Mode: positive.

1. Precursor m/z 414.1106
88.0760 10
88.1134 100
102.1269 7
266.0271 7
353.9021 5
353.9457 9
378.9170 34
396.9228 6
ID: Small ions: 102.1269 C6H16N+, 88.0760 C4H10NO+. No formula scored well. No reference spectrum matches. Retention time: 894 s.

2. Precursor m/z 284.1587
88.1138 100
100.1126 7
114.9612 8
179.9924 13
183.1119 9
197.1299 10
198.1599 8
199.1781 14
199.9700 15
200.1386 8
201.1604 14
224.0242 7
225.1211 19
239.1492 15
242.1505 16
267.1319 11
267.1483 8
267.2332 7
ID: Precursor loses NH3 to 267.1319. Small ions: 100.1126 C6H14N+. No formula scored well. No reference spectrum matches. Retention time: 804 s.

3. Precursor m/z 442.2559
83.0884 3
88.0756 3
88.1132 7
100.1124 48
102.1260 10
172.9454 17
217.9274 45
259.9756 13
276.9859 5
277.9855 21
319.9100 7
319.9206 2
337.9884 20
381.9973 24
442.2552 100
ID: Small ions: 100.1124 C6H14N+, 88.1132 C5H14N+, 88.0756 C4H10NO+. No formula scored well. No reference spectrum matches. Retention time: 1120 s.

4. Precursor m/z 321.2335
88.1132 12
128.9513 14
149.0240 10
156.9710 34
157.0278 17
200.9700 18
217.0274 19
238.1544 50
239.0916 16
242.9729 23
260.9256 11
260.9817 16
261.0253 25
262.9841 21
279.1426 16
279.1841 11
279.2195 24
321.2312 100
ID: Small ions: 88.1132 C5H14N+. No formula scored well. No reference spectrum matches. Retention time: 992 s.

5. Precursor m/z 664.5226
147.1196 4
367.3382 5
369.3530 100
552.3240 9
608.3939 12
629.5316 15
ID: Tentatively the lipid PC O-28:0 (C36H74NO7P, [M+H]+). The call may need more than this one scan. Estimated probability 0.61. Retention time: 640 s.

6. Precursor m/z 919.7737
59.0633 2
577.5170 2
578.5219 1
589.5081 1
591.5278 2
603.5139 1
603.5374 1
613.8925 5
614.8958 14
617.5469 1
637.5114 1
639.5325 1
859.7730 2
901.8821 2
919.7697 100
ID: Composition C58H104NaO6+; not identified further. This ion alone may not settle the call. Retention time: 630 s.

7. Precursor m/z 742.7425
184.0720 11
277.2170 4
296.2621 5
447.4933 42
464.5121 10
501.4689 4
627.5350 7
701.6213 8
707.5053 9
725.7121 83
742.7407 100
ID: Tentative composition C50H96NO2+. This scan alone may not settle the call. Retention time: 668 s.

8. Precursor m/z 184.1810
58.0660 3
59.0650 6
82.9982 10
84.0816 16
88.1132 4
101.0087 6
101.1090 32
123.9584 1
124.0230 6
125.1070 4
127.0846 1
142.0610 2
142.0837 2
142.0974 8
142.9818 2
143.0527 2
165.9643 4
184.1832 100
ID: Precursor loses C3H9N to 125.1070. Small ions: 125.1070 C7H13N2+, 88.1132 C5H14N+, 84.0816 C5H10N+, 58.0660 C3H8N+. No formula scored well. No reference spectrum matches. Retention time: 790 s.

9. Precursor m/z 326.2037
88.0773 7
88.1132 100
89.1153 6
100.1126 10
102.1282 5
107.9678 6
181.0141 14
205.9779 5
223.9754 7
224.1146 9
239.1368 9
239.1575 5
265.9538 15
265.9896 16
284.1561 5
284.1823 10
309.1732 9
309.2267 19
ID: Small ions: 102.1282 C6H16N+, 100.1126 C6H14N+, 88.1132 C5H14N+. No formula scored well. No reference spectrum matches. Retention time: 1047 s.

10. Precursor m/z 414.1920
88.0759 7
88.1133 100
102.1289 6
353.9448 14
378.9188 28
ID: Small ions: 102.1289 C6H16N+, 88.0759 C4H10NO+. No formula scored well. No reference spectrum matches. Retention time: 763 s.

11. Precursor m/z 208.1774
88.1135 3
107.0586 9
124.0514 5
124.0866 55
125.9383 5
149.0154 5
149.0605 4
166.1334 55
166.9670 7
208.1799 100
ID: No formula scored well. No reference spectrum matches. Retention time: 1001 s.

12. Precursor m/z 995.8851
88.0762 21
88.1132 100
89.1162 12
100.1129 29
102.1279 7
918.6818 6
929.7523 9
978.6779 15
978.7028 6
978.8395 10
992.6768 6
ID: Small ions: 102.1279 C6H16N+, 100.1129 C6H14N+, 88.1132 C5H14N+, 88.0762 C4H10NO+. No formula scored well. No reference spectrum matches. Retention time: 623 s.

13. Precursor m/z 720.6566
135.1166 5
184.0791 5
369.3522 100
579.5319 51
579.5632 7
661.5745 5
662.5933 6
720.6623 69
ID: Tentatively the lipid CE 22:4 (C49H80O2, [M+NH4]+). What was isolated is the M+2 isotope of that ion. Estimated probability 0.69. Retention time: 660 s.

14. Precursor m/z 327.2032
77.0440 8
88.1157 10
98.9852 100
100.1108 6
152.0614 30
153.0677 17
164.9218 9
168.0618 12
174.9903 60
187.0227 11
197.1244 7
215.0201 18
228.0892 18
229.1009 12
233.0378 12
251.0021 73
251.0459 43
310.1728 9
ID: Tentative composition C14H31O8+. The call may need more than this one scan. Retention time: 1074 s.

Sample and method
Organism or sample type: Homo sapiens
Treatment: peak exercise
Material: plasma
Method: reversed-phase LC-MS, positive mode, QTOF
Clinical group: healthy control
Title: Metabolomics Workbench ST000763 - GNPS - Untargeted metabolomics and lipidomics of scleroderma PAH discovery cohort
